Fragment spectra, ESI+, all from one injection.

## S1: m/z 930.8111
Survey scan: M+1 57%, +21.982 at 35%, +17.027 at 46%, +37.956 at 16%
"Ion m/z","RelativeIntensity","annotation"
"107.0858","82","C8H11+"
"109.1015","94","C8H13+"
"119.0857","74","C9H11+"
"121.1013","83","C9H13+"
"131.0857","100","C10H11+"
"145.1014","67","C11H13+"
"261.2229","76",""
"591.5321","64","C38H71O4+"
"599.5052","72",""
"617.5440","76",""
What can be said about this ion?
Composition C58H108NO7+; not identified further. Likely class: Glycerolipids. A better scan would help confirm this. RT = 1194 s CE 30.

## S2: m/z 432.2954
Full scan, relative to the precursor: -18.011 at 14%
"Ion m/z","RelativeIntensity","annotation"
"88.1119","100","C5H14N+"
"102.1280","27","C6H16N+"
"115.9913","8",""
"159.0656","11","C7H11O4+"
"287.6934","8",""
Best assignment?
Best ion formula, uncertain: C22H42NO7+. RT = 1195 s CE 30.
Ranked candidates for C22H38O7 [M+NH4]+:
- Ascorbyl palmitate, CCCCCCCCCCCCCCCC(=O)OCC(O)C1OC(=O)C(O)=C1O 0.14
- other 0.86

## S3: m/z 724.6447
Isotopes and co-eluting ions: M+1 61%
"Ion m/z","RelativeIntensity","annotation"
"95.0854","54","C7H11+"
"102.1273","56",""
"109.1012","55","C8H13+"
"285.2209","59","C20H29O+"
"303.2322","83","C20H31O2+"
"411.3457","64","C25H47O4+"
"423.3490","78",""
"439.3790","100",""
"591.5397","51",""
"605.5528","91","C42H71NO+•"
Identity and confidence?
Composition C44H86NO6+; not identified further. Likely class: Glycerolipids. RT = 1197 s CE 30.

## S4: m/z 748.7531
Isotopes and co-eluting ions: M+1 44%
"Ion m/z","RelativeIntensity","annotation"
"88.1122","9","C5H14N+"
"102.1275","100","C6H16N+"
What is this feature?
Best ion formula, uncertain: C49H98NO3+. A better scan would help confirm this. RT = 1196 s CE 30.

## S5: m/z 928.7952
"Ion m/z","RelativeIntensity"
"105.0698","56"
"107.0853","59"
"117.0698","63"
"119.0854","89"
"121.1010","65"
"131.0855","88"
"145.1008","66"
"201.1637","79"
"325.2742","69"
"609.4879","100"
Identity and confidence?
Low-mass fragments fit 145.1008 C11H13+, 131.0855 C10H11+, 121.1010 C9H13+, 119.0854 C9H11+, 117.0698 C9H9+, 107.0853 C8H11+, 105.0698 C8H9+. The spectrum may be mixed. RT = 1194 s CE 30.

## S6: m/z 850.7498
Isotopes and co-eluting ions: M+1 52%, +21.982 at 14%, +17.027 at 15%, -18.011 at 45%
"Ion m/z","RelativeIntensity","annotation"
"95.0855","78","C7H11+"
"102.1275","52",""
"109.1015","100","C8H13+"
"123.1166","85","C9H15+"
"135.1167","50","C10H15+"
"549.4849","54",""
"563.4927","71",""
"575.5068","78",""
"591.5127","54",""
"605.5253","53",""
What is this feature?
Composition C52H100NO7+; not identified further. Likely class: Glycerolipids. A better scan would help confirm this. RT = 1194 s CE 30.

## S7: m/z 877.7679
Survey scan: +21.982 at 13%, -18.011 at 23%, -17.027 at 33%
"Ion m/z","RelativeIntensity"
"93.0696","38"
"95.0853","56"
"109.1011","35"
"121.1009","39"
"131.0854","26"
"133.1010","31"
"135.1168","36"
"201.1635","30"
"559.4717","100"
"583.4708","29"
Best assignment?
Best ion formula, uncertain: C54H102NO7+. RT = 1194 s CE 30.

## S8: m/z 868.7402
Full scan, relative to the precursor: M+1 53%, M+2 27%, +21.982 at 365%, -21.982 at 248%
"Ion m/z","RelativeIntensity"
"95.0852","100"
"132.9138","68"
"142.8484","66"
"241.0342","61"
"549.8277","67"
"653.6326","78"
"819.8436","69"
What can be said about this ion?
Composition C55H98NO6+; not identified further. A better scan would help confirm this. Much of the strong signal is not assigned to this ion. RT = 1196 s CE 30.

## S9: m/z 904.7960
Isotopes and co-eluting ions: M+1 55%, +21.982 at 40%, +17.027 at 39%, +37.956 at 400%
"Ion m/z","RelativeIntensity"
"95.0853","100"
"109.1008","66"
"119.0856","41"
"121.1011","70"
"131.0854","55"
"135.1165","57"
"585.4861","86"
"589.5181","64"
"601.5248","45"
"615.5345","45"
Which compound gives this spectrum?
Low-mass fragments fit 135.1165 C10H15+, 131.0854 C10H11+, 121.1011 C9H13+, 119.0856 C9H11+, 109.1008 C8H13+, 95.0853 C7H11+. RT = 1195 s CE 30.

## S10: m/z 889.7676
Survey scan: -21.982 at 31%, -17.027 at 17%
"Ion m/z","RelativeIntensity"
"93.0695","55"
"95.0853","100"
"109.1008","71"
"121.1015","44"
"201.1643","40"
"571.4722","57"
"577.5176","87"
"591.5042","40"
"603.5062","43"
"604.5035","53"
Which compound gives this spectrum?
Low-mass fragments fit 109.1008 C8H13+, 95.0853 C7H11+, 93.0695 C7H9+. RT = 1195 s CE 30.

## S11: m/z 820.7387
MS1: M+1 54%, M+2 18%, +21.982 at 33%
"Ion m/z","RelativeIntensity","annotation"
"88.1120","100",""
"89.1158","18",""
"102.1273","49",""
"151.0602","9","C5H11O5+"
"216.2155","9",""
"432.9476","10",""
"549.4906","14",""
"553.0725","10",""
"563.2995","12",""
"708.9865","10",""
What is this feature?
Best ion formula, uncertain: C51H98NO6+. A better scan would help confirm this. RT = 1194 s CE 30.

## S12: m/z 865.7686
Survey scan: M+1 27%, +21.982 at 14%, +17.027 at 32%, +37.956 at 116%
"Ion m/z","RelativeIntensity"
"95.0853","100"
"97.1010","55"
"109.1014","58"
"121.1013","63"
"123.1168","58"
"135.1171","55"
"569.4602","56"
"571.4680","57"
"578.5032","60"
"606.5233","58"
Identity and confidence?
Composition C53H102NO7+; not identified further. What was isolated is the M+1 isotope of that ion. RT = 1196 s CE 30.

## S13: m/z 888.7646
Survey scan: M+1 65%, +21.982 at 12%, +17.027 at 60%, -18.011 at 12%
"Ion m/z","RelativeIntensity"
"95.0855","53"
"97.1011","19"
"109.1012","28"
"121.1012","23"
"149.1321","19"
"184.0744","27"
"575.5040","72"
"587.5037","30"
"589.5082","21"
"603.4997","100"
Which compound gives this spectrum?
Low-mass fragments fit 149.1321 C11H17+, 121.1012 C9H13+, 109.1012 C8H13+, 97.1011 C7H13+, 95.0855 C7H11+. RT = 1194 s CE 30.

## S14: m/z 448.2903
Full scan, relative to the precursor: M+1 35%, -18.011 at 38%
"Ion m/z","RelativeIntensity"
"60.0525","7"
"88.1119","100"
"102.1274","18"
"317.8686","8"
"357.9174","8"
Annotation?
Tentative formulas, best first: C22H42NO8+ 0.57. Low-mass fragments fit 102.1274 C6H16N+, 88.1119 C5H14N+. RT = 1193 s CE 30.

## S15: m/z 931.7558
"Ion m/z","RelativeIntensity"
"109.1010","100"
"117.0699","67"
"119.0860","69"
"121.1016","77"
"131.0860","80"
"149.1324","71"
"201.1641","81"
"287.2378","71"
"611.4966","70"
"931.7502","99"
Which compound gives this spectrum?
Best ion formula, uncertain: C60H100NO6+. Likely class: Glycerolipids. What was isolated is the M+1 isotope of that ion. The spectrum may be mixed. RT = 1196 s CE 30.

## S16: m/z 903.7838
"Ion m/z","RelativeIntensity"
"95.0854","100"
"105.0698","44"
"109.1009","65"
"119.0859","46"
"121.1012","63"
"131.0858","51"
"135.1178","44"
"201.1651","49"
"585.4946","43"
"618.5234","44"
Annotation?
Composition C56H104NO7+; not identified further. Likely class: Glycerolipids. What was isolated is the M+1 isotope of that ion. The spectrum may be mixed. RT = 1195 s CE 30.

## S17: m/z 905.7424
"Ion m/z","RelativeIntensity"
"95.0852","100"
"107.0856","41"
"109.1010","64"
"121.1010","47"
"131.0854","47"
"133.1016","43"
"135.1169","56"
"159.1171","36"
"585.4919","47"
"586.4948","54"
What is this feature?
Composition C58H98NO6+; not identified further. Likely class: Glycerolipids. What was isolated is the M+1 isotope of that ion. The spectrum may be mixed. RT = 1196 s CE 30.

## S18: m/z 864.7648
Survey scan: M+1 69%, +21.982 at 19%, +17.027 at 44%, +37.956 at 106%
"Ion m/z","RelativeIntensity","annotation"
"95.0854","63","C7H11+"
"97.1013","32","C7H13+"
"109.1012","42","C8H13+"
"135.1167","37","C10H15+"
"549.4886","100",""
"565.4838","31",""
"577.5141","95",""
"579.4995","84",""
"591.5061","43",""
"605.5132","88","C38H69O5+"
Best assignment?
Composition C53H102NO7+; not identified further. RT = 1195 s CE 30.

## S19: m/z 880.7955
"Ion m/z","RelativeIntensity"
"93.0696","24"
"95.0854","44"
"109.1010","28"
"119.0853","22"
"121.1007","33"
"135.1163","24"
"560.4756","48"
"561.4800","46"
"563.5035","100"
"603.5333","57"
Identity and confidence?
Low-mass fragments fit 135.1163 C10H15+, 121.1007 C9H13+, 119.0853 C9H11+, 109.1010 C8H13+, 95.0854 C7H11+, 93.0696 C7H9+. The spectrum may be mixed. RT = 1194 s CE 30.

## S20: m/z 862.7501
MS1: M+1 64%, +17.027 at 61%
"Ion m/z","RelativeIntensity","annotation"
"95.0855","84","C7H11+"
"102.1278","100",""
"109.1007","50","C8H13+"
"123.1168","46","C9H15+"
"149.1332","40",""
"549.4817","36",""
"575.4999","83",""
"577.4874","98",""
"589.5132","36",""
"603.5304","52",""
Identity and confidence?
Best ion formula, uncertain: C53H100NO7+. RT = 1196 s CE 30.

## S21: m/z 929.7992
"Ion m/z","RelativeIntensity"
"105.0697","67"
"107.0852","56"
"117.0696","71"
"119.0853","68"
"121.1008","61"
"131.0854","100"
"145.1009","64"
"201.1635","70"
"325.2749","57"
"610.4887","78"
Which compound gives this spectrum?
Low-mass fragments fit 145.1009 C11H13+, 131.0854 C10H11+, 121.1008 C9H13+, 119.0853 C9H11+, 117.0696 C9H9+, 107.0852 C8H11+, 105.0697 C8H9+. The spectrum may be mixed. RT = 1193 s CE 30.

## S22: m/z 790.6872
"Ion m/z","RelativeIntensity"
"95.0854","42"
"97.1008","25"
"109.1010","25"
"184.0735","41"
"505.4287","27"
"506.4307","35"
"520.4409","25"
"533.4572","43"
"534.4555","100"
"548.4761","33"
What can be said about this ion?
Low-mass fragments fit 109.1010 C8H13+, 97.1008 C7H13+, 95.0854 C7H11+. RT = 1192 s CE 30.

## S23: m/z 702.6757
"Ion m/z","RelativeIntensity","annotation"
"88.1120","26","C5H14N+"
"89.0596","100",""
"133.0859","95",""
"323.0090","19",""
What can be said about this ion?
Likely the lipid Cer 44:0;O2 (C44H89NO3, [M+Na]+). This ion alone may not settle the call. The spectrum may be mixed. RT = 1196 s CE 30.

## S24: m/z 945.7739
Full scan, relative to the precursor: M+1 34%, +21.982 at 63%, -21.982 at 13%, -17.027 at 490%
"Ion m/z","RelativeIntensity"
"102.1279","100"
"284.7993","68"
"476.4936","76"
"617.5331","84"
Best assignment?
Best ion formula, uncertain: C61H102NO6+. What was isolated is the M+1 isotope of that ion. RT = 1193 s CE 30.

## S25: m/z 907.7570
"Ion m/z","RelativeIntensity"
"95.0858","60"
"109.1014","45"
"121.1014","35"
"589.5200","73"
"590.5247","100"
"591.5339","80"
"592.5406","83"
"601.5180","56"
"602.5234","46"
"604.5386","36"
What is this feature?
Composition C58H100NO6+; not identified further. Likely class: Glycerolipids. What was isolated is the M+1 isotope of that ion. The spectrum may be mixed. RT = 1196 s CE 30.

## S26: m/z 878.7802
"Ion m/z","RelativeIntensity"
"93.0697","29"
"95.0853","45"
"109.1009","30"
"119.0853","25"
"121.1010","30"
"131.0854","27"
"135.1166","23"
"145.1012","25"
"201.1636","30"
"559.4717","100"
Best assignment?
Low-mass fragments fit 145.1012 C11H13+, 135.1166 C10H15+, 131.0854 C10H11+, 121.1010 C9H13+, 119.0853 C9H11+, 109.1009 C8H13+, 95.0853 C7H11+, 93.0697 C7H9+. The spectrum may be mixed. RT = 1194 s CE 30.

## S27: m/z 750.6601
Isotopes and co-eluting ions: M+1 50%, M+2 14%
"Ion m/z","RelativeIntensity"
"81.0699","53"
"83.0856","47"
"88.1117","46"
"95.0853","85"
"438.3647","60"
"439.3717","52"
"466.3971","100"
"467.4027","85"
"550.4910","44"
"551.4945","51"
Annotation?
Composition C46H88NO6+; not identified further. RT = 1195 s CE 30.

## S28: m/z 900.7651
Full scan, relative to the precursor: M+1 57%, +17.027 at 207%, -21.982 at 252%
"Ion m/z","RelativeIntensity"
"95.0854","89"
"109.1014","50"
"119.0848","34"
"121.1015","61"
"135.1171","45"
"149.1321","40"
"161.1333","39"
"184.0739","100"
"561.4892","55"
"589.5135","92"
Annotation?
Low-mass fragments fit 149.1321 C11H17+, 135.1171 C10H15+, 109.1014 C8H13+, 95.0854 C7H11+. RT = 1193 s CE 30.

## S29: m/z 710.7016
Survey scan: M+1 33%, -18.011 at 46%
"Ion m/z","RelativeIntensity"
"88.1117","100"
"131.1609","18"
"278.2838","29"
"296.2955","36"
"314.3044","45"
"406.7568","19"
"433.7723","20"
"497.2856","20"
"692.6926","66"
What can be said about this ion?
Likely formula C45H91NO4 ([M+H]+, ion C45H92NO4+). RT = 1193 s CE 30.

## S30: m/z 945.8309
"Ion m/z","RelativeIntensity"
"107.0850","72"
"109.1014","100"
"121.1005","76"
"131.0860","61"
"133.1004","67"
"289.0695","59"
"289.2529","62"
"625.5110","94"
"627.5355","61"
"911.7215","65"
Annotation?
Best ion formula, uncertain: C59H110NO7+. What was isolated is the M+1 isotope of that ion. The spectrum may be mixed. RT = 1195 s CE 30.

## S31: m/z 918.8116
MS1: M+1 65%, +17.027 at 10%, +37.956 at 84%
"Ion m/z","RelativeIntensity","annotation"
"97.1010","25","C7H13+"
"107.0853","31","C8H11+"
"109.1010","40","C8H13+"
"119.0855","24","C9H11+"
"121.1008","39","C9H13+"
"135.1166","29","C10H15+"
"587.5037","86","C38H67O4+"
"599.4924","24",""
"603.5345","100","C39H71O4+"
"615.5347","80","C40H71O4+"
Which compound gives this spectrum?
Likely formula C57H104O7 ([M+NH4]+, ion C57H108NO7+). Likely class: Glycerolipids. RT = 1197 s CE 30.

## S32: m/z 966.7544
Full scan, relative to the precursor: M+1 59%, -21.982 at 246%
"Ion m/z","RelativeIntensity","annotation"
"105.0700","70","C8H9+"
"117.0698","100","C9H9+"
"119.0857","97","C9H11+"
"121.1013","79","C9H13+"
"131.0855","73","C10H11+"
"133.1014","84","C10H13+"
"145.1011","61","C11H13+"
"201.1643","79","C15H21+"
"203.1799","96","C15H23+"
"361.2756","55","C26H35N+•"
Identity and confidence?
Best ion formula, uncertain: C63H100NO6+. A better scan would help confirm this. RT = 1194 s CE 30.

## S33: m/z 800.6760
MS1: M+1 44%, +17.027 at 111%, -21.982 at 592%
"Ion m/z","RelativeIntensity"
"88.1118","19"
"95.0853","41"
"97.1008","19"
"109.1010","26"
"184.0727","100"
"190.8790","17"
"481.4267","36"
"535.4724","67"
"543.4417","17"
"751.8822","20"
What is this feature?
Low-mass fragments fit 109.1010 C8H13+, 97.1008 C7H13+, 95.0853 C7H11+, 88.1118 C5H14N+. RT = 1196 s CE 30.

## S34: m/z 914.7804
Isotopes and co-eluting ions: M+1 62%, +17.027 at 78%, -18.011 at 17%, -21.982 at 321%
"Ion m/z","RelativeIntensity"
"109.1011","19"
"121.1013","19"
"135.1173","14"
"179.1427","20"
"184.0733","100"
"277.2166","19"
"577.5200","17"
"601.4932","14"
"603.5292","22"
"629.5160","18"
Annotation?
Low-mass fragments fit 121.1013 C9H13+, 109.1011 C8H13+. RT = 1197 s CE 30.

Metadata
Organism or sample type: Caenorhabditis elegans
Mass spectrometer: Thermo Orbitrap ID-X Tribrid
Study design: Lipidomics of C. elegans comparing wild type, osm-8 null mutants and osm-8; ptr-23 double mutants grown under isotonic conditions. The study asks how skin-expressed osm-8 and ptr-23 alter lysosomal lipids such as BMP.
Time: day 1 adult
Genotype: wild type
Material: whole worms (day 1 adults)
Medium: NGM plates with OP50, 51 mM NaCl
Method: positive mode lipidomics, C18
Title: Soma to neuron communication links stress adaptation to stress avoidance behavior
